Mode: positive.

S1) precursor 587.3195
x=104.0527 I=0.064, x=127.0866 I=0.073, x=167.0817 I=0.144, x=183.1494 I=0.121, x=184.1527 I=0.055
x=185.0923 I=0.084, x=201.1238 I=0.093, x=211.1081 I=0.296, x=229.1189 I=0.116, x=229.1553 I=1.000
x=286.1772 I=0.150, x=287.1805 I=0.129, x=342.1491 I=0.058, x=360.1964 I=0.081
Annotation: Best ion formula, uncertain: C29H43N6O7+. Another ion of the same compound would help confirm this. (p = 0.69). Observed at 4.7 min.
Assigned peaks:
  360.1964 C24H26NO2+
  287.1805 C22H23+
  229.1553 C11H21N2O3+
  211.1081 C10H15N2O3+
  201.1238 C9H17N2O3+
  185.0923 C8H13N2O3+
  183.1494 C10H19N2O+
  167.0817 C8H11N2O2+
  127.0866 C6H11N2O+

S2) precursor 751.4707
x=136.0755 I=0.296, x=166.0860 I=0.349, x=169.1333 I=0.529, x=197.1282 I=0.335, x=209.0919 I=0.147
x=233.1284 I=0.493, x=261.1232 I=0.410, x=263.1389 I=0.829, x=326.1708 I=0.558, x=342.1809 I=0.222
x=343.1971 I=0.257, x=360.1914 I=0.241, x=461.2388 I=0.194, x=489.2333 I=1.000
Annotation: By mass alone: 169.1333 C9H17N2O+, 136.0755 C8H10NO+. Commonly read as 136.0755 (tyrosine immonium), though other structures fit. Candidate ion formulas, none certain: C35H67N4O13+ (score 0.08, explains 97%). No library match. Observed at 4.7 min.

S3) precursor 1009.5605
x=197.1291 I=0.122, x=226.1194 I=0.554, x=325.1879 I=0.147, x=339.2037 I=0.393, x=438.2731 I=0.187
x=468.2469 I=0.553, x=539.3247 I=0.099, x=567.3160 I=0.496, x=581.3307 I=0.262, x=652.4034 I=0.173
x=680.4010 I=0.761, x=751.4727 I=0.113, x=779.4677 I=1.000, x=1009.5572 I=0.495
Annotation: Formula: undetermined. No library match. Observed at 4.8 min.

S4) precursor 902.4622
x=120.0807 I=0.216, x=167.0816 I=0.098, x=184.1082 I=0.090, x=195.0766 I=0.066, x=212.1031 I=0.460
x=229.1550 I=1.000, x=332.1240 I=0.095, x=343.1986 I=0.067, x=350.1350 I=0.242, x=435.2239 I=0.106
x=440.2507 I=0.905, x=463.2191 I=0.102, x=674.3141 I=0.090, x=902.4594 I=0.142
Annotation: Tentatively CCC(C)C(NC(=O)C1CCCN1C(=O)C(CC(N)=O)NC(=O)C1CCCN1C(=O)C(NC(=O)C(CC(=O)O)NC(=O)C(CO)NC(=O)C(N)Cc1ccccc1)C(C)CC)C(=O)O or a related isomer (C42H63N9O13, [M+H]+). (p = 0.51). Observed at 4.7 min.
Chance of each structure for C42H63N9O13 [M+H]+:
  28% CCC(C)C(NC(=O)C1CCCN1C(=O)C(CC(N)=O)NC(=O)C1CCCN1C(=O)C(NC(=O)C(CC(=O)O)NC(=O)C(CO)NC(=O)C(N)Cc1ccccc1)C(C)CC)C(=O)O
  72% none of these
Assigned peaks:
  902.4594 precursor
  229.1550 C11H21N2O3+
  212.1031 C9H14N3O3+
  195.0766 C9H11N2O3+
  184.1082 C8H14N3O2+
  167.0816 C8H11N2O2+
  120.0807 C8H10N+

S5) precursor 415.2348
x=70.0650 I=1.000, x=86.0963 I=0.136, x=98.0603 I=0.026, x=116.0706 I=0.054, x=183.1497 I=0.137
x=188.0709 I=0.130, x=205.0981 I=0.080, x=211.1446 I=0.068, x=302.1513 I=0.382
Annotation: Tentatively CCC(C)C(N)C(=O)N1CCCC1C(=O)NC(Cc1c[nH]c2ccccc12)C(=O)O or a related isomer (C22H30N4O4, [M+H]+). (p = 0.52). Observed at 4.7 min.
Chance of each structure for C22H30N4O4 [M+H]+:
  17% CC(C)CC(N)C(=O)N1CCCC1C(=O)NC(Cc1c[nH]c2ccccc12)C(=O)O
  6% CCC(C)C(N)C(=O)N1CCCC1C(=O)NC(Cc1c[nH]c2ccccc12)C(=O)O
  77% none of these
Assigned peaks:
  211.1446 C11H19N2O2+
  188.0709 C11H10NO2+
  183.1497 C10H19N2O+
  116.0706 C5H10NO2+
  86.0963 C5H12N+
  70.0650 C4H8N+

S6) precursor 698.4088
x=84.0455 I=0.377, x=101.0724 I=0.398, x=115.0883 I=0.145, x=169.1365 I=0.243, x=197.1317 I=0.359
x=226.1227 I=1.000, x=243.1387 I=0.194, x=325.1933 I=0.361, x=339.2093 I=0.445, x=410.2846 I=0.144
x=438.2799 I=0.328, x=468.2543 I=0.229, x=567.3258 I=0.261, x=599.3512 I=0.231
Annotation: Ion C32H56N7O10+, likely [M+H]+ of C32H55N7O10; structure open. This scan alone may not settle the call. (p = 0.73). Observed at 4.8 min.
Assigned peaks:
  438.2799 C19H40N3O8+
  339.2093 C26H27+
  243.1387 C16H19O2+
  226.1227 C15H16NO+
  197.1317 C15H17+

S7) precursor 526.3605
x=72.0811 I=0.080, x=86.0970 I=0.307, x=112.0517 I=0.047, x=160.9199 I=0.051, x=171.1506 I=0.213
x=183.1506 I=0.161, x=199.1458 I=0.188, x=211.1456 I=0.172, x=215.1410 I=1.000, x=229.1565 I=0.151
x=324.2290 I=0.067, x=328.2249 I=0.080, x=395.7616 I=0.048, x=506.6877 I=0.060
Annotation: Best ion formula, uncertain: C26H48N5O6+. (p = 0.51). Observed at 4.7 min.
Assigned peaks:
  324.2290 C17H30N3O3+
  229.1565 C14H19N3+•
  215.1410 C13H17N3+•
  86.0970 C5H12N+
  72.0811 C4H10N+

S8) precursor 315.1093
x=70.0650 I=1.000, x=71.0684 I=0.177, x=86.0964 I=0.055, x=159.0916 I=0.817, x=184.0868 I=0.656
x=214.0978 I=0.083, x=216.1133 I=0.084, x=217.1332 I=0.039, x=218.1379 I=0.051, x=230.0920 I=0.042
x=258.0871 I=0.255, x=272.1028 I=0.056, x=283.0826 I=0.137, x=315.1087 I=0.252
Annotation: Ion C15H15N4O4+, likely [M+H]+ of C15H14N4O4; structure open. This scan alone may not settle the call. (p = 0.89). Observed at 4.7 min.
Assigned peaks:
  315.1087 precursor
  283.0826 C14H11N4O3+ loss of CH4O
  272.1028 C14H14N3O3+ loss of HNCO
  258.0871 C13H12N3O3+ loss of C2H3NO
  230.0920 C12H12N3O2+ loss of C3H3NO2
  216.1133 C12H14N3O+ loss of C3HNO3
  214.0978 C12H12N3O+ loss of C3H3NO3
  184.0868 C11H10N3+ loss of C4H5NO4
  159.0916 C10H11N2+ loss of C5H4N2O4
  70.0650 C4H8N+

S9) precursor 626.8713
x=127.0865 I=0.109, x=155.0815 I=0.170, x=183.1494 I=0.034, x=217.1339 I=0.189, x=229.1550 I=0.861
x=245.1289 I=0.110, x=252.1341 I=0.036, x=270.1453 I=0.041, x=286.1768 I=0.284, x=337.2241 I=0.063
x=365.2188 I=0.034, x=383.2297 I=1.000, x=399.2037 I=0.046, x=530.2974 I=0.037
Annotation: By mass alone: 155.0815 C7H11N2O2+, 127.0865 C6H11N2O+. Formula: undetermined. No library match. Observed at 4.8 min.

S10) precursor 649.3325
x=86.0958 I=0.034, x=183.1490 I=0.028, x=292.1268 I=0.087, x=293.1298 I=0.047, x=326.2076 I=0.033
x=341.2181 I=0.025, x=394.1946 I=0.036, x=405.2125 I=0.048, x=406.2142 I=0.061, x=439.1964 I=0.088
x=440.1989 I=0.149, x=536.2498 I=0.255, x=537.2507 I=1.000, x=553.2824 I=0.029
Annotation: Composition C32H46N6NaO7+; not identified further. This scan alone may not settle the call. Observed at 4.7 min.

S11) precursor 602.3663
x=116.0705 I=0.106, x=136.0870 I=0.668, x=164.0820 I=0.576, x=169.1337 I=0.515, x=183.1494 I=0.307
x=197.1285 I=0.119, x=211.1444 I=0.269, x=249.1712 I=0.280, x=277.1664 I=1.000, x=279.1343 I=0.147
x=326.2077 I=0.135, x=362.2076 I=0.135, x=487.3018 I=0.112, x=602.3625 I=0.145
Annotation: By mass alone: 169.1337 C9H17N2O+, 136.0870 C7H10N3+, 116.0705 C5H10NO2+. Candidate ion formulas, none certain: C29H52N3O10+ (score 0.12, explains 100%). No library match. Observed at 4.8 min.

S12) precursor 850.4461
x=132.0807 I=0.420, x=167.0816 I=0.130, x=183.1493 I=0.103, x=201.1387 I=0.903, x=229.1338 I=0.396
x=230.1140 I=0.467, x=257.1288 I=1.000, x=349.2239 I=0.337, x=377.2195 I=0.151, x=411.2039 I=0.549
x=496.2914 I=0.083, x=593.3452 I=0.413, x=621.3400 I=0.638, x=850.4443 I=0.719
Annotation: Best ion formula, uncertain: C42H60N9O10+. (p = 0.59). Observed at 4.7 min.
Assigned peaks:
  850.4443 precursor
  349.2239 C18H29N4O3+
  257.1288 C15H17N2O2+
  229.1338 C14H17N2O+
  201.1387 C13H17N2+
  183.1493 C10H19N2O+
  167.0816 C8H11N2O2+
  132.0807 C9H10N+

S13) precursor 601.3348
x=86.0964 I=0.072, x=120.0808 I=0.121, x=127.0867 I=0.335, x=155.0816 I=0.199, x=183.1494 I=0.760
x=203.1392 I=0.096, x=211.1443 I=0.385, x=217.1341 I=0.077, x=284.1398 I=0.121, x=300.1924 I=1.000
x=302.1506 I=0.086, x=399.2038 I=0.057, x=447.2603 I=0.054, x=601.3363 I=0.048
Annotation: Ion C30H45N6O7+, likely [M+H]+ of C30H44N6O7; structure open. Class: Polypeptides. This scan alone may not settle the call. (p = 0.90). Observed at 4.7 min.
Assigned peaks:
  601.3363 precursor
  447.2603 C23H35N4O5+ loss of C7H10N2O2
  302.1506 C16H20N3O3+
  300.1924 C14H26N3O4+
  284.1398 C16H18N3O2+
  217.1341 C13H17N2O+
  211.1443 C11H19N2O2+
  203.1392 C9H19N2O3+
  183.1494 C10H19N2O+
  155.0816 C7H11N2O2+
  127.0867 C6H11N2O+
  120.0808 C8H10N+
  86.0964 C5H12N+

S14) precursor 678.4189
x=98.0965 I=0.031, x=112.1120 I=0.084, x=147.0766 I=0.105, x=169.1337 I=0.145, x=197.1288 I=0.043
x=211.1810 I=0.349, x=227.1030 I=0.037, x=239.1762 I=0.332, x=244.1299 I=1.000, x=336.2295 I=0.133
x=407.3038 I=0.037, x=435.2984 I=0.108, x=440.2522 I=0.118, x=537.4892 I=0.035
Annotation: Best ion formula, uncertain: C33H56N7O8+. (p = 0.65). Observed at 4.8 min.
Assigned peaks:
  239.1762 C13H23N2O2+
  211.1810 C12H23N2O+
  197.1288 C10H17N2O2+
  169.1337 C9H17N2O+
  147.0766 C5H11N2O3+
  112.1120 C7H14N+

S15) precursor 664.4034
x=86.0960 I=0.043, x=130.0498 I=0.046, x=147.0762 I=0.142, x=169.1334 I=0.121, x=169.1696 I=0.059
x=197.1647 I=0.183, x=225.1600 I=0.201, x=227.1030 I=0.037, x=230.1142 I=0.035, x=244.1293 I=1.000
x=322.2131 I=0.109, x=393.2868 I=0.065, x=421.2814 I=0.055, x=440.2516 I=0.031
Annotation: Ion C32H54N7O8+, likely [M+H]+ of C32H53N7O8; structure open. Class: Carboxylic acids and derivatives. (p = 0.80). Observed at 4.7 min.
Assigned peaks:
  421.2814 C22H37N4O4+
  393.2868 C21H37N4O3+
  322.2131 C17H28N3O3+
  244.1293 C10H18N3O4+
  225.1600 C12H21N2O2+
  197.1647 C11H21N2O+
  169.1696 C10H21N2+
  169.1334 C9H17N2O+
  147.0762 C5H11N2O3+
  130.0498 C5H8NO3+
  86.0960 C5H12N+

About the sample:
Source: Escherichia coli
Acquired on: Orbitrap ID-X
Study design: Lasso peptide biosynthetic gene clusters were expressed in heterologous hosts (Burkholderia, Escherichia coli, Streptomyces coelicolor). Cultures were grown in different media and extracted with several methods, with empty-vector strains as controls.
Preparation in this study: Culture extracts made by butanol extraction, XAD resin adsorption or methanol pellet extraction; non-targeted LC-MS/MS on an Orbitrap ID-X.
Method: Orbitrap ID-X LC-MS/MS
Medium: LB
Extract: methanol pellet extraction
Title: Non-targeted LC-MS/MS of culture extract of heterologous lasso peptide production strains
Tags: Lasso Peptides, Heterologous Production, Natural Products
